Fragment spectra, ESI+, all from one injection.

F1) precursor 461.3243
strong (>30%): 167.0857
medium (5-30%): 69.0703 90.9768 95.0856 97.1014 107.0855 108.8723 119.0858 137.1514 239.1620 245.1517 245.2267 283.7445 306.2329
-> Best ion formula, uncertain: C26H46NaO5+. This ion alone may not settle the call. Confidence 0.70. tR 6.4 min.
Peaks:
245.2267 C18H29+
245.1517 C14H22NaO2+
239.1620 C12H24NaO3+
167.0857 C13H11+
119.0858 C9H11+
107.0855 C8H11+
97.1014 C7H13+
95.0856 C7H11+
69.0703 C5H9+

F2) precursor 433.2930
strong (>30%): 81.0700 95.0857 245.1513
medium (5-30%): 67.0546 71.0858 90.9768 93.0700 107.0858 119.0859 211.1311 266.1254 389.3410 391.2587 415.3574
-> Best ion formula, uncertain: C24H42NaO5+. This ion alone may not settle the call. Confidence 0.79. tR 6.3 min.
Peaks:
245.1513 C14H22NaO2+
211.1311 C10H20NaO3+
119.0859 C9H11+
107.0858 C8H11+
95.0857 C7H11+
93.0700 C7H9+
81.0700 C6H9+
71.0858 C5H11+
67.0546 C5H7+

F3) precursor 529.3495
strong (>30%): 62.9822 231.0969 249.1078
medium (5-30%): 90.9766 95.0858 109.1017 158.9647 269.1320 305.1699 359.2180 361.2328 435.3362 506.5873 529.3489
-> Best ion formula, uncertain: C30H50NaO6+. A better scan would help confirm this. tR 6.3 min.

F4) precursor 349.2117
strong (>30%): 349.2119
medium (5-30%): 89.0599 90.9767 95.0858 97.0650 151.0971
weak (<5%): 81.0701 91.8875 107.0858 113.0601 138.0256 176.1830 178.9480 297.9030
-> By mass alone: 151.0971 C6H15O4+, 113.0601 C6H9O2+, 107.0858 C8H11+, 97.0650 C6H9O+, 95.0858 C7H11+, 89.0599 C4H9O2+, 81.0701 C6H9+. Possible markers: 89.0599 (polyethylene glycol unit). Tentative formulas, best first: C19H29N2O4+ 0.08. tR 6.5 min.

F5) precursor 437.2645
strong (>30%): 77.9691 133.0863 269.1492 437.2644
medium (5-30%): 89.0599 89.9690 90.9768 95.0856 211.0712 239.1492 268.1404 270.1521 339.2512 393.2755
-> Precursor loses CO2 to 393.2755. By mass alone: 133.0863 C6H13O3+, 95.0856 C7H11+, 89.0599 C4H9O2+. Possible markers: 133.0863 (polyethylene glycol unit), 89.0599 (polyethylene glycol unit). tR 6.3 min.

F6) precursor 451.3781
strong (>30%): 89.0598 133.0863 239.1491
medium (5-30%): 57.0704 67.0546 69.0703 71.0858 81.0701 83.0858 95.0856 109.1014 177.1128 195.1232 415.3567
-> Best ion formula, uncertain: C28H51O4+. This ion alone may not settle the call. Confidence 0.61. tR 6.5 min.
Peaks:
415.3567 C28H47O2+
109.1014 C8H13+
95.0856 C7H11+
83.0858 C6H11+
81.0701 C6H9+
71.0858 C5H11+
69.0703 C5H9+
67.0546 C5H7+
57.0704 C4H9+

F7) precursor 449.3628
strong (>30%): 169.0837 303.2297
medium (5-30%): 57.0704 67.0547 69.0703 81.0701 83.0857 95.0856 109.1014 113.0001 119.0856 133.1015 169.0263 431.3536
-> Best ion formula, uncertain: C28H49O4+. This ion alone may not settle the call. tR 6.6 min.

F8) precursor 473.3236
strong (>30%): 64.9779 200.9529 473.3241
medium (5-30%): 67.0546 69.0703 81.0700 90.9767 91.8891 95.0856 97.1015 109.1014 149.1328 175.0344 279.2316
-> By mass alone: 149.1328 C11H17+, 109.1014 C8H13+, 97.1015 C7H13+, 95.0856 C7H11+, 81.0700 C6H9+, 69.0703 C5H9+, 67.0546 C5H7+. tR 6.3 min.

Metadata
Species: Homo sapiens
MS platform: Q Exactive
Study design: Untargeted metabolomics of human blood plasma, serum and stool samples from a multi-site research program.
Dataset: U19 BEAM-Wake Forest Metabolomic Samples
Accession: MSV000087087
